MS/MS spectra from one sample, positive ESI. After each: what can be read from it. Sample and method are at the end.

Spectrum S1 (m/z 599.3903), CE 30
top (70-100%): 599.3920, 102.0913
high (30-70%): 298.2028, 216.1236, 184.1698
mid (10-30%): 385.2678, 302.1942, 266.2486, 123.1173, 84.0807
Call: By mass alone: 102.0913 C5H12NO+, 84.0807 C5H10N+. Possible markers: 84.0807 (lysine or pipecolate immonium). Formula: undetermined. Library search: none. RT 1.2 min.

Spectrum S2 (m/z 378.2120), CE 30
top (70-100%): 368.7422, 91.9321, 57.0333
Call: Tentative composition C17H32NO8+. This scan alone may not settle the call. RT 1.2 min.

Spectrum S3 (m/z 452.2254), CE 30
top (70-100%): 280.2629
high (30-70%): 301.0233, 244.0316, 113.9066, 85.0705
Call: Tentative composition C21H35NNaO8+. This scan alone may not settle the call. Much of the strong signal is not assigned to this ion. RT 1.2 min.

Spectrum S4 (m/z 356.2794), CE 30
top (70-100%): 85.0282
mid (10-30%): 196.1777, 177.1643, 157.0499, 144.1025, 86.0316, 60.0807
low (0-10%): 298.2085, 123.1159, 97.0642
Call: Likely the lipid CAR 13:1 (C20H38NO4, [M]+). RT 1.2 min.
Fragment ions: 60.0807 = C3H10N+; 85.0282 = C4H5O2+; 97.0642 = C6H9O+; 123.1159 = C9H15+; 144.1025 = C7H14NO2+; 157.0499 = C7H9O4+ (loss of C13H29N); 177.1643 = C13H21+ (loss of C7H17NO4)

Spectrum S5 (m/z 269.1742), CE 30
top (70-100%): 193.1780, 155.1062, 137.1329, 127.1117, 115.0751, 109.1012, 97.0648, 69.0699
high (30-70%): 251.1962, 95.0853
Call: Tentative composition C15H25O4+. This scan alone may not settle the call. RT 1.2 min.
Fragment ions: 69.0699 = C5H9+; 95.0853 = C7H11+ (loss of C8H14O4); 97.0648 = C6H9O+ (loss of C9H16O3); 109.1012 = C8H13+ (loss of C7H12O4); 115.0751 = C6H11O2+ (loss of C9H14O2); 127.1117 = C8H15O+ (loss of C7H10O3); 137.1329 = C10H17+ (loss of C5H8O4); 155.1062 = C9H15O2+ (loss of C6H10O2)

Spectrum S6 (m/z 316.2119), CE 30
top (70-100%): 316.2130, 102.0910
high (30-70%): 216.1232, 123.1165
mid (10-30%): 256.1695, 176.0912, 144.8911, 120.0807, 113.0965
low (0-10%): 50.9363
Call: [M+H]+ of C16H29NO5; best candidate, uncertain: COC(=O)CCC(=O)OCCN1C(C)(C)CC(O)CC1(C)C. RT 1.2 min.
Ranked candidates for C16H29NO5 [M+H]+: 0.63 COC(=O)CCC(=O)OCCN1C(C)(C)CC(O)CC1(C)C; 0.37 not listed
Fragment ions: 102.0910 = C5H12NO+; 113.0965 = C7H13O+; 120.0807 = C8H10N+ (loss of C8H20O5); 123.1165 = C9H15+ (loss of C7H15NO5); 176.0912 = C7H14NO4+ (loss of C9H16O); 216.1232 = C10H18NO4+ (loss of C6H12O); 316.2130 = C16H30NO5+ precursor

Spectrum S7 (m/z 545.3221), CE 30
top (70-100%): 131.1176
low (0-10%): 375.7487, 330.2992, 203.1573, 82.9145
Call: By mass alone: 131.1176 C6H15N2O+. Formula: undetermined. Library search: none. RT 1.2 min.

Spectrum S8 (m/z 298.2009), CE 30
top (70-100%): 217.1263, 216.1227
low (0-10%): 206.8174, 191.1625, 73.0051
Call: Tentative composition C16H28NO4+. Another ion of the same compound would help confirm this. Much of the strong signal is not assigned to this ion. RT 1.2 min.

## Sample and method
Organism: Caenorhabditis elegans
Acquired on: Thermo Orbitrap ID-X Tribrid
Medium: NGM plates with OP50, 51 mM NaCl
Method: positive mode lipidomics, C18
Time: day 1 adult
Genotype: wild type
Material: whole worms (day 1 adults)
Sample metadata: sample source: C.Elegans tissue
Study: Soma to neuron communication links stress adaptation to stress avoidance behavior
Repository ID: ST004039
